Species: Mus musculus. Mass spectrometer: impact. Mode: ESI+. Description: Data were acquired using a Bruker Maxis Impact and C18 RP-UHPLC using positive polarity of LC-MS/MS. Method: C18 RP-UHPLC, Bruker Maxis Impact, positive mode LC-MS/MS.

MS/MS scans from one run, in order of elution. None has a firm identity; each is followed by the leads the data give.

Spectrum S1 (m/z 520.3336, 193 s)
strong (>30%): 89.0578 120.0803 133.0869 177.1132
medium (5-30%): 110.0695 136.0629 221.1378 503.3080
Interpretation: The ion is C22H50NO12+. This scan alone may not settle the call.

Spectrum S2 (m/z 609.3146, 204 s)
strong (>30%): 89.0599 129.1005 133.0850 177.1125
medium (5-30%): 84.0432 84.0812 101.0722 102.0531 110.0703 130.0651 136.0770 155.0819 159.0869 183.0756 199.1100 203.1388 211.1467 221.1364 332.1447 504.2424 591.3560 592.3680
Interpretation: Low-mass fragments fit 130.0651 C9H8N+, 89.0599 C4H9O2+, 84.0812 C5H10N+. Often a marker: 89.0599 (polyethylene glycol unit); isomers are possible.

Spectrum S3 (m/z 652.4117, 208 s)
strong (>30%): 89.0599 [C4H9O2+ (piece *CCOCCO)] 133.0854 [C6H13O3+ (piece *CCOCCOCCO)] 177.1117 [C8H17O4+ (piece *CCOCCOCCOCCO)] 635.3885
medium (5-30%): 129.1005 134.0900 136.0618 221.1374 [C10H21O5+ (piece *CCOCCOCCOCCOCCO)] 309.1866 371.2263 [C16H35O9+ (piece *OCCOCCOCCOCCOCCOCCOCCOCCO)] 622.0247 636.3847 652.4109 [C28H62NO15+ (precursor)]
weak (<5%): 90.0630 101.0724
Interpretation: [M+NH4]+ of C28H58O15, probably HO-PEG14-OH, OCCOCCOCCOCCOCCOCCOCCOCCOCCOCCOCCOCCOCCOCCO. Class: Organooxygen compounds. Estimated probability 0.84.
Candidates for C28H58O15 [M+NH4]+, with the chance of each: HO-PEG14-OH, OCCOCCOCCOCCOCCOCCOCCOCCOCCOCCOCCOCCOCCOCCO (0.84) | other (0.16)

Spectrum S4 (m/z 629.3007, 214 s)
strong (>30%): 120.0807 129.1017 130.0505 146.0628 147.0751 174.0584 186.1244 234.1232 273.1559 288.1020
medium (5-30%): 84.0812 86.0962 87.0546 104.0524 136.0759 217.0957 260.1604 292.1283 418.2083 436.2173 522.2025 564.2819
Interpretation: Low-mass fragments fit 136.0759 C8H10NO+, 129.1017 C6H13N2O+, 120.0807 C8H10N+, 87.0546 C3H7N2O+, 86.0962 C5H12N+, 84.0812 C5H10N+. Often a marker: 136.0759 (tyrosine immonium), 120.0807 (phenylalanine immonium), 86.0962 (leucine or isoleucine immonium); isomers are possible.

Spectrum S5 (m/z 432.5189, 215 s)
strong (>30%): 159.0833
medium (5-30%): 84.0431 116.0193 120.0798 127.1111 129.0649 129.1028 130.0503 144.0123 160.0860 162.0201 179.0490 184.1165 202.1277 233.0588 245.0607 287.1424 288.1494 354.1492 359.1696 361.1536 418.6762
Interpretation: Low-mass fragments fit 130.0503 C5H8NO3+, 129.0649 C5H9N2O2+.

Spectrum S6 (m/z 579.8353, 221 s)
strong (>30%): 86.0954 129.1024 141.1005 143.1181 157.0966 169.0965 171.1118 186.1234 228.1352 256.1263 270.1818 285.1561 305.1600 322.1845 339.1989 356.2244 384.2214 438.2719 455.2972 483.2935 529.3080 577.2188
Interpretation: Low-mass fragments fit 143.1181 C7H15N2O+, 129.1024 C6H13N2O+.

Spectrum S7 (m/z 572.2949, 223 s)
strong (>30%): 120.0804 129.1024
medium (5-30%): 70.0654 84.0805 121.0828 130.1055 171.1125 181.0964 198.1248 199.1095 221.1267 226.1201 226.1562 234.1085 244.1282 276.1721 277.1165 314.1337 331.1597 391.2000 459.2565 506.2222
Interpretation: Low-mass fragments fit 171.1125 C8H15N2O2+, 129.1024 C6H13N2O+, 120.0804 C8H10N+, 84.0805 C5H10N+, 70.0654 C4H8N+. Often a marker: 120.0804 (phenylalanine immonium); isomers are possible.

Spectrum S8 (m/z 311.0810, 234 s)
strong (>30%): 108.0442 [C6H6NO+] 156.0108 [C6H6NO2S+ (piece *S(=O)(=O)c1ccc(N)cc1)] 156.0766 [C6H10N3O2+ (piece *Nc1cc(OC)nc(OC)n1)]
medium (5-30%): 92.0491 [C6H6N+ (piece *c1ccc(N)cc1)] 154.0611 [C6H8N3O2+ (piece *Nc1cc(OC)nc(OC)n1)] 155.0691 157.0790 173.0588 218.0231 [C6H8N3O4S+ (piece *S(=O)(=O)Nc1cc(OC)nc(OC)n1)] 245.1032 [C12H13N4O2+] 311.0800 [C12H15N4O4S+ (precursor)]
weak (<5%): 109.0490 110.0595 126.0648 127.0488 141.0519 157.0141 157.0485 [C7H9O4+] 158.0107 219.0260 230.0816 246.1046
Interpretation: [M+H]+ of C12H14N4O4S, probably Sulfadimethoxine, COc1cc(NS(=O)(=O)c2ccc(N)cc2)nc(OC)n1. Class: Benzene and substituted derivatives. Estimated probability 0.79.
Candidates for C12H14N4O4S [M+H]+, with the chance of each: Sulfadimethoxine, COc1cc(NS(=O)(=O)c2ccc(N)cc2)nc(OC)n1 (0.79) | sulphamoprine, COc1cc(OC)nc(NS(=O)(=O)c2ccc(N)cc2)n1 (0.09) | Sulfadoxine, COc1ncnc(NS(=O)(=O)c2ccc(N)cc2)c1OC (0.05) | other (0.07)

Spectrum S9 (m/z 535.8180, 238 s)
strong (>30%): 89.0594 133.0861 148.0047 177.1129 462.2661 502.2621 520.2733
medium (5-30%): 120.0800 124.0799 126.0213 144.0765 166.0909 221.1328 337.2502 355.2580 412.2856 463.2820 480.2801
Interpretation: Low-mass fragments fit 144.0765 C5H10N3O2+, 133.0861 C6H13O3+, 120.0800 C8H10N+, 89.0594 C4H9O2+. Often a marker: 133.0861 (polyethylene glycol unit), 120.0800 (phenylalanine immonium), 89.0594 (polyethylene glycol unit); isomers are possible.

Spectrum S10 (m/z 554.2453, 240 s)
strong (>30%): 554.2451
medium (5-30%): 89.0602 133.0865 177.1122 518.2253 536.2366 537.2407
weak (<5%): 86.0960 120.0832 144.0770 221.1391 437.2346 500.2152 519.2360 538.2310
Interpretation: Low-mass fragments fit 89.0602 C4H9O2+, 86.0960 C5H12N+. Often a marker: 89.0602 (polyethylene glycol unit); isomers are possible.

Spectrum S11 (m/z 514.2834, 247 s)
strong (>30%): 126.0223 [C2H8NO3S+] 335.2368 [C24H31O+] 353.2471 [C24H33O2+] 460.2506 [C26H38NO4S+]
medium (5-30%): 157.1004 [C12H13+] 199.1476 [C15H19+] 208.0659 209.1335 225.1637 [C17H21+] 227.1426 [C16H19O+] 235.1513 [C15H23S+] 253.1590 [C18H21O+] 293.2243 317.2266 [C24H29+] 318.2308 336.2408 354.2492 371.2565 [C24H35O3+] 461.2567 478.2633 [C26H40NO5S+] 479.2620 496.2727 [C26H42NO6S+]
Interpretation: [M+H]+ of C26H43NO7S, probably 7-oxo-taurodeoxycholate, CC(CCC(=O)NCCS(=O)(=O)O)C1CCC2C3C(=O)CC4CC(O)CCC4(C)C3CC(O)C12C. Class: Steroids and steroid derivatives. Estimated probability 0.70.
Candidates for C26H43NO7S [M+H]+, with the chance of each: 7-oxo-taurodeoxycholate, CC(CCC(=O)NCCS(=O)(=O)O)C1CCC2C3C(=O)CC4CC(O)CCC4(C)C3CC(O)C12C (0.70) | other (0.30)

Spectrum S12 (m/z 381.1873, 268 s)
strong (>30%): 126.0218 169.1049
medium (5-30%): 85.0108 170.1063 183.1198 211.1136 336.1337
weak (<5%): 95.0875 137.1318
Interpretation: Tentative formulas, best first: C16H33N2O4S2+, score 0.12.

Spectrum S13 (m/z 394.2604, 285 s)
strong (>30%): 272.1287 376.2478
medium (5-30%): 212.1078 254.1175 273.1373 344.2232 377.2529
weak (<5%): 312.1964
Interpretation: Tentative formulas, best first: C22H36NO5+, score 0.28.

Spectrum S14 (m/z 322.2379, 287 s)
strong (>30%): 290.2116 [C18H28NO2+] 322.2374 [C19H32NO3+ (precursor)]
medium (5-30%): 179.1306 [C11H17NO+•] 262.2156 [C17H28NO+] 291.2160
weak (<5%): 122.0594 [C7H8NO+] 123.0671 130.9994 136.0743 150.0887 162.0933 176.1091 178.1223 180.1372 192.1364 206.1543 248.1998 263.2199 292.2206
Interpretation: [M+H]+ of C19H31NO3; a weak lead is methyl 12-(5-hydroxy-6-methyl-2-pyridinyl)dodecanoate, COC(=O)CCCCCCCCCCCc1ccc(O)c(C)n1 or something close to it. Estimated probability 0.51.
Candidates for C19H31NO3 [M+H]+, with the chance of each: methyl 12-(5-hydroxy-6-methyl-2-pyridinyl)dodecanoate, COC(=O)CCCCCCCCCCCc1ccc(O)c(C)n1 (0.27) | other (0.73)

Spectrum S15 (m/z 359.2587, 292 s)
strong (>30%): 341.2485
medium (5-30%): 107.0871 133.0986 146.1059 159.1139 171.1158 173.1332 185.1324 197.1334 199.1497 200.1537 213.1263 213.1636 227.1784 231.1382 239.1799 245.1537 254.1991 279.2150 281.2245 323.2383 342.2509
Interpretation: The ion is C23H35O3+.

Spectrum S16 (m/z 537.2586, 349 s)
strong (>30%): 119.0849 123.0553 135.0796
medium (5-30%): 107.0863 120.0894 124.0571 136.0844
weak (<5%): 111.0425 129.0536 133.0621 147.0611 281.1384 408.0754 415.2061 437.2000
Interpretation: Low-mass fragments fit 123.0553 C6H7N2O+, 119.0849 C9H11+.

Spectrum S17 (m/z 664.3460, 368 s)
strong (>30%): 188.0918 [C8H14NO4+] 361.2740 [C23H37O3+] 580.3038 [C30H47NO8P+]
medium (5-30%): 122.0593 [C7H8NO+] 140.0698 [C7H10NO2+] 152.0712 [C8H10NO2+] 170.0809 [C8H12NO3+] 189.0948 203.1810 206.1012 [C8H16NO5+] 220.0354 [C11H8O5+•] 286.9919 294.0747 [C17H12NO4+] 362.2782 485.1994 562.2904 [C30H45NO7P+] 563.2933 581.3073 610.3101 [C28H51O12P+•] 622.0281 628.3212 [C31H51NO10P+] 629.3392
Interpretation: C31H55NO12P+; most likely C31H54NO12P as [M+H]+. No structure assigned. Estimated probability 0.80.
Candidates for C31H54NO12P [M+H]+, with the chance of each: CCCCCC=CCC=CCC=CCC=CCCCC(=O)OC(CO)COP(=O)(O)OCCNCC1(O)OCC(O)C(O)C1O (in silico) (0.13) | CCCCCC=CCC=CCC=CCC=CCCCC(=O)OCC(O)COP(=O)(O)OCCNCC1(O)OCC(O)C(O)C1O (in silico) (0.06) | other (0.81)

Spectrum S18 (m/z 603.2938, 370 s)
strong (>30%): 155.0097 [C3H8O5P+] 287.2370 [C20H31O+]
medium (5-30%): 93.0693 [C7H9+] 98.9838 [H4O4P+] 105.0705 [C8H9+] 119.0855 [C9H11+] 131.0856 [C10H11+] 133.1020 143.0847 [C11H11+] 145.0997 147.1155 161.1312 [C12H17+] 171.1168 [C13H15+] 175.1489 185.1292 189.1637 [C14H21+] 203.1784 [C15H23+] 259.2430 269.2252 [C20H29+] 270.2301 361.2738 [C23H37O3+] 362.2810
Interpretation: Best ion formula, uncertain: C29H48O11P+. Estimated probability 0.69.

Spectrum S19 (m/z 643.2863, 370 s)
strong (>30%): 283.0179 [C6H13NaO9P+] 463.2213 [C23H37NaO6P+] 643.2858 [C29H49NaO12P+ (precursor)]
medium (5-30%): 176.9916 [C3H7NaO5P+] 203.0529 [C6H12NaO6+] 265.0070 [C6H11NaO8P+] 284.0230 337.2703 [C19H38NaO3+] 357.0591 361.2749 401.2659 464.2262 481.2344 [C25H38O7P+]
weak (<5%): 119.0826 188.0915 195.0041 203.1805 362.2759 465.2293 482.2377 497.1912 [C22H35NaO9P+] 556.3121
Interpretation: Tentatively the lipid LPI 20:4 (C29H49O12P, [M+Na]+). Estimated probability 0.57.

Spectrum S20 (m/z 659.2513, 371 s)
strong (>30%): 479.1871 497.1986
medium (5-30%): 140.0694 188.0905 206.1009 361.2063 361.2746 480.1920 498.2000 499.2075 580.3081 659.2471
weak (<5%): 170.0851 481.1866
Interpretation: Losses from the precursor: C6H10O5 to 497.1986, C6H12O6 to 479.1871.

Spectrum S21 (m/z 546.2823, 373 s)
strong (>30%): 173.0209 [C3H10O6P+] 184.0728 [C5H15NO4P+] 361.2740 [C23H37O3+]
medium (5-30%): 88.0395 [C3H6NO2+] 95.0847 [C7H11+] 98.9841 [H4O4P+] 106.0499 [C3H8NO3+] 119.0849 [C9H11+] 121.1016 [C9H13+] 129.0543 [C6H9O3+] 131.0845 [C10H11+] 133.1010 [C10H13+] 147.1160 [C11H15+] 155.0098 [C3H8O5P+] 157.1010 [C12H13+] 171.1162 [C13H15+] 175.1469 [C13H19+] 203.1790 [C15H23+] 269.2260 [C20H29+] 287.2354 [C20H31O+] 362.2770 374.2695 [C23H36NO3+]
Interpretation: Tentatively the lipid LPS 20:4 (C26H44NO9P, [M+H]+). Estimated probability 0.58.

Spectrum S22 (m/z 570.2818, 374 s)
strong (>30%): 184.0732 [C5H15NO4P+] 385.2725 [C25H37O3+] 481.2318
medium (5-30%): 88.0387 [C3H6NO2+] 91.0533 [C7H7+] 98.9861 105.0658 119.0864 131.0847 [C10H11+] 133.1013 [C10H13+] 145.1009 [C11H13+] 155.0103 [C3H8O5P+] 157.0993 171.1158 [C13H15+] 173.0186 173.1330 [C13H17+] 207.9989 361.2743 [C23H37O3+] 386.2819 [C21H41NO3P+] 463.2244 [C25H36O6P+] 482.2380 568.2632
Interpretation: Likely the lipid LPS 22:6 (C28H44NO9P, [M+H]+). Estimated probability 0.80.
